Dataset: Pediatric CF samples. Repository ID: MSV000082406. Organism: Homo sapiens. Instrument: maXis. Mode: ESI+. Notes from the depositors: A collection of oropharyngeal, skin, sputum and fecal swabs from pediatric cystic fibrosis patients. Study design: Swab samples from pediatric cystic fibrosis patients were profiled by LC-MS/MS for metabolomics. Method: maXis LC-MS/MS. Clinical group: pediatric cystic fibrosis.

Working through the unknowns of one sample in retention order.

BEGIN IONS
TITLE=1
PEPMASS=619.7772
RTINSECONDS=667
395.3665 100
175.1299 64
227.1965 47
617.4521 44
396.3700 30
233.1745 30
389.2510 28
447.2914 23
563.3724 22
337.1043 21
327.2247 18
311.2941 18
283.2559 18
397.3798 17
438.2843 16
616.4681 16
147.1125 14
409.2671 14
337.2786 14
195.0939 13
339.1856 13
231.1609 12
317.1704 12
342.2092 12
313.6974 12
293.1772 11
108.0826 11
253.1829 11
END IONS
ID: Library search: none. Formula: undetermined. By mass alone: 147.1125 C6H15N2O2+.

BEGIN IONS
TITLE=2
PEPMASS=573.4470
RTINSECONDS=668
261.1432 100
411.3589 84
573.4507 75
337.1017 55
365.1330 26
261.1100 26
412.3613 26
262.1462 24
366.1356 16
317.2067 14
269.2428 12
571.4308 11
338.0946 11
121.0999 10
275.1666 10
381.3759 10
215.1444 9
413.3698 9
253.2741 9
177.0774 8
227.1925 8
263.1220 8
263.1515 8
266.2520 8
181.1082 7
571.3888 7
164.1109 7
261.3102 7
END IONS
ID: Composition C36H61O5+; not identified further. This scan alone may not settle the call. Some main peaks are unassigned, so the spectrum may be mixed.

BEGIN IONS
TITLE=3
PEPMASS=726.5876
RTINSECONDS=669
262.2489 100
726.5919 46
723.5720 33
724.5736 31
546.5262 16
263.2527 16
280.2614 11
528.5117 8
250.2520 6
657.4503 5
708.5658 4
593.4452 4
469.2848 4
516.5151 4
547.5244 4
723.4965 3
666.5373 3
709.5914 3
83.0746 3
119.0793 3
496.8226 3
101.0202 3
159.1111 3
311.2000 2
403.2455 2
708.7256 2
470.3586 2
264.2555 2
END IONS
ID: Composition C42H80NO8+; not identified further. This scan alone may not settle the call.

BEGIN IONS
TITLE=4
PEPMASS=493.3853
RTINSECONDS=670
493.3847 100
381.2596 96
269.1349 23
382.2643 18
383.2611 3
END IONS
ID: Fragment formulas: 381.2596 C20H38NaO5+, 269.1349 C12H22NaO5+. Likely formula C28H54O5 ([M+Na]+, ion C28H54NaO5+).
Structure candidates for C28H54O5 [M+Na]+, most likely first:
  2-ethylhexyl 6-[6-(2-ethylhexoxy)-6-oxohexoxy]hexanoate, CCCCC(CC)COC(=O)CCCCCOCCCCCC(=O)OCC(CC)CCCC: 0.21
  CCCCC(CC)COC(=O)CC(OCC(CC)CCCC)C(=O)OCC(CC)CCCC (in silico): 0.03
  not listed: 0.76

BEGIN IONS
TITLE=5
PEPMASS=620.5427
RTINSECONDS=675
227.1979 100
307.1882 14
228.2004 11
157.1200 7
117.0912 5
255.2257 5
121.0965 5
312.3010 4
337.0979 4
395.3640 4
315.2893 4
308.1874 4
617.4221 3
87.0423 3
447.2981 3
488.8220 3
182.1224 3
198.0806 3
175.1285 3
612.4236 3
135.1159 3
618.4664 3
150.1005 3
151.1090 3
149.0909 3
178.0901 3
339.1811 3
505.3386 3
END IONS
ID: Best ion formula, uncertain: C35H74NO7+. This scan alone may not settle the call. Some main peaks are unassigned, so the spectrum may be mixed.

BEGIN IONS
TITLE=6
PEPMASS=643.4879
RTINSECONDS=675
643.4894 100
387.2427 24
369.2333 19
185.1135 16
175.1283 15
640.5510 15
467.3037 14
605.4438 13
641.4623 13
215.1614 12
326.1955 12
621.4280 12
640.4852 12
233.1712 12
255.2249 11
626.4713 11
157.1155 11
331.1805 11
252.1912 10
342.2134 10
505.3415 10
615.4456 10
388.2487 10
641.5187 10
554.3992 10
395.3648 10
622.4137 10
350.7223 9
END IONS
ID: Best ion formula, uncertain: C38H68NaO6+. This scan alone may not settle the call. Some main peaks are unassigned, so the spectrum may be mixed.

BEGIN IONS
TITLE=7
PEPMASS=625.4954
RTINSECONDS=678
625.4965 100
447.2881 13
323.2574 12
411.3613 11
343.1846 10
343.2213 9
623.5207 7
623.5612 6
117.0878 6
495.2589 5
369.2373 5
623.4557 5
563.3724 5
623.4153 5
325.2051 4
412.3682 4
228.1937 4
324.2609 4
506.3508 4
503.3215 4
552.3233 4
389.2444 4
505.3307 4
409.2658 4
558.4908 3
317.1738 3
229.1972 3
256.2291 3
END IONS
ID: Best ion formula, uncertain: C35H70NaO7+. Another ion of the same compound would help confirm this.

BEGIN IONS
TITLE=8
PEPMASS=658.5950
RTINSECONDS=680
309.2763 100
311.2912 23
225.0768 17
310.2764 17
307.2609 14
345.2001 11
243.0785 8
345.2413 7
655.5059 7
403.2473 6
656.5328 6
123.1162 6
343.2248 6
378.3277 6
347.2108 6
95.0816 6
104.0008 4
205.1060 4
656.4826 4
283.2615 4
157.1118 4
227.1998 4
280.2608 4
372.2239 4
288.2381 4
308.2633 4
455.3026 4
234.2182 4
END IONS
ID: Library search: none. Ranked ion formulas (unconfirmed): C39H80NO6+ (51% of fragment height). If right, neutral C39H76O6, [M+NH4]+. Under C39H80NO6+: peaks explained: 309.2763 C20H37O2+, 307.2609 C20H35O2+.

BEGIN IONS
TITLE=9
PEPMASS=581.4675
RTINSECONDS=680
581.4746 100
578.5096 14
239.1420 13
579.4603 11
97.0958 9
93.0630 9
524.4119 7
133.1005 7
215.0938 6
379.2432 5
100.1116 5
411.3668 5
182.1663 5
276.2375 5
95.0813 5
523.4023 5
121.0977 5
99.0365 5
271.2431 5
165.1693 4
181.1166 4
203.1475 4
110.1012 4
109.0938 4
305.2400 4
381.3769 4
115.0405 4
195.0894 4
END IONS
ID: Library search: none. Formula: undetermined. By mass alone: 133.1005 C10H13+, 100.1116 C6H14N+.

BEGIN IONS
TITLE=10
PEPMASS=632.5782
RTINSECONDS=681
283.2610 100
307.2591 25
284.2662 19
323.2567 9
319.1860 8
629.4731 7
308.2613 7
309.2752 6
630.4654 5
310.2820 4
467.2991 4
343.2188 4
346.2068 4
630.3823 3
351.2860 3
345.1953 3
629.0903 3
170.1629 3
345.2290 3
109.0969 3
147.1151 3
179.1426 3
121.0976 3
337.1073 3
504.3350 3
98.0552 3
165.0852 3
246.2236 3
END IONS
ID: Main product ions: 323.2567 C20H35O3+, 283.2610 C18H35O2+. Likely formula C37H74O6 ([M+NH4]+, ion C37H78NO6+).
Structure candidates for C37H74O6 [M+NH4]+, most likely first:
  CCCCCCCCCCCCCCCC(=O)OCCOCCOCCOCCOCCCCCCCCCCCCC: 0.30
  CCCCCCCCCCCCCCCCCCCCCCCCCCCCC(=O)OCCOCCOCCOCCO (in silico): 0.07
  not listed: 0.63

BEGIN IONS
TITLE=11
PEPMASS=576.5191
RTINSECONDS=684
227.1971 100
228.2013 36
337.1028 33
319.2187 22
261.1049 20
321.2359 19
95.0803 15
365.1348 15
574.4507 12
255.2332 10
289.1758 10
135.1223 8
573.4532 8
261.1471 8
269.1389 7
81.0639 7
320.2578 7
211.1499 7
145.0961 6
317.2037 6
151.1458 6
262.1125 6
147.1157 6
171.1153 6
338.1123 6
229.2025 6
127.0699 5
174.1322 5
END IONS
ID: Best ion formula, uncertain: C33H70NO6+. This scan alone may not settle the call. Some main peaks are unassigned, so the spectrum may be mixed.

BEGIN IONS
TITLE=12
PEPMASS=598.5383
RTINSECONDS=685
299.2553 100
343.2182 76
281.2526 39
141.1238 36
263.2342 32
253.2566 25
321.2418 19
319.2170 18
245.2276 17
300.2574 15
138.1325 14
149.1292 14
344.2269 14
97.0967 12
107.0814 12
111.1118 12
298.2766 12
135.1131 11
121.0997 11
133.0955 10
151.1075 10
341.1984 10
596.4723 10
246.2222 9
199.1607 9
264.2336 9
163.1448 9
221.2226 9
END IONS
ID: Fragments: 321.2418 C20H33O3+, 246.2222 C17H28N+. Best ion formula, uncertain: C36H72NO5+. Some main peaks are unassigned, so the spectrum may be mixed.

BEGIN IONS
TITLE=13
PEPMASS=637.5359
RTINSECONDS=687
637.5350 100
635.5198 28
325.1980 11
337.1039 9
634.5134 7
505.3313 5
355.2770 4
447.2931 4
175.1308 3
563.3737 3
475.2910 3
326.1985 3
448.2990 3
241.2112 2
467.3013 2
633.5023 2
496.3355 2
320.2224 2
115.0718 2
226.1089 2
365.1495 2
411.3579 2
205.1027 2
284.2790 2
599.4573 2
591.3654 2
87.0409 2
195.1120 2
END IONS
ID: Best ion formula, uncertain: C39H73O6+. This scan alone may not settle the call.

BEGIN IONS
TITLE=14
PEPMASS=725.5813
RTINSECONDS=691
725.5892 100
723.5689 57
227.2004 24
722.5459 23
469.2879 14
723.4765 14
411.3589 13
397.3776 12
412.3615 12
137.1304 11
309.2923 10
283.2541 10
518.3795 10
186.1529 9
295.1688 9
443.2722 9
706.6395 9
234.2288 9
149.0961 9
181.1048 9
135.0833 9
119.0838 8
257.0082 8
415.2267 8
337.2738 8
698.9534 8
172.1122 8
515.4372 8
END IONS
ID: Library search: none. Formula: undetermined. By mass alone: 172.1122 C12H14N+, 149.0961 C10H13O+.

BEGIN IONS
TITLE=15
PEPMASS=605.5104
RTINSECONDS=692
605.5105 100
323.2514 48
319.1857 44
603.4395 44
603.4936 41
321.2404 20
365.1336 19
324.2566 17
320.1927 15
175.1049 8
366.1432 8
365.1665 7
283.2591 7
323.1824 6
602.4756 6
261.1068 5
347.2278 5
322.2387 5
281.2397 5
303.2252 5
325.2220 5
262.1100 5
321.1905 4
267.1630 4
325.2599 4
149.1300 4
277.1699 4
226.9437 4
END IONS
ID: Best ion formula, uncertain: C36H70NaO5+. Another ion of the same compound would help confirm this.

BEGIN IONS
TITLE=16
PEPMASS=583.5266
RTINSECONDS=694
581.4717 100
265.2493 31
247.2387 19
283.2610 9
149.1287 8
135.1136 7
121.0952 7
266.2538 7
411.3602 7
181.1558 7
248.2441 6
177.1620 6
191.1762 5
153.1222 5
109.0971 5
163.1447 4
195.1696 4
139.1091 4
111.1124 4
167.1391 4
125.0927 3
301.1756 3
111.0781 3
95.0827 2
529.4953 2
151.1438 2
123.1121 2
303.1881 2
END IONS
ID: Composition C36H71O5+; not identified further. Some main peaks are unassigned, so the spectrum may be mixed.

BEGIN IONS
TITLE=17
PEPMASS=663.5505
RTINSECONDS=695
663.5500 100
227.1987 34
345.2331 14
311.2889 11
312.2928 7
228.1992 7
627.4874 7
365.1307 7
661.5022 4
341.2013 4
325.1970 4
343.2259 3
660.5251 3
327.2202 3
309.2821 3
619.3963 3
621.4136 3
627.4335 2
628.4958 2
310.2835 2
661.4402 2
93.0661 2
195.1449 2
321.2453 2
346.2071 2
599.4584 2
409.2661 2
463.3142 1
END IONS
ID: Best ion formula, uncertain: C41H75O6+. This scan alone may not settle the call.

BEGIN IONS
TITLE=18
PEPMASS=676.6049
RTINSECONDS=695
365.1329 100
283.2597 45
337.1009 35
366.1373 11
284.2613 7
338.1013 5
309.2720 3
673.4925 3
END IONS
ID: Best ion formula, uncertain: C39H82NO7+.

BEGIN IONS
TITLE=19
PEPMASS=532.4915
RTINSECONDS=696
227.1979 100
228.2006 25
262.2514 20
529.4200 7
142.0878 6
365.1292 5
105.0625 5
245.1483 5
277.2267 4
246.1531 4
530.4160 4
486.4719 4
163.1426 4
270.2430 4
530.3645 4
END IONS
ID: Composition C31H66NO5+; not identified further. This scan alone may not settle the call. Some main peaks are unassigned, so the spectrum may be mixed.
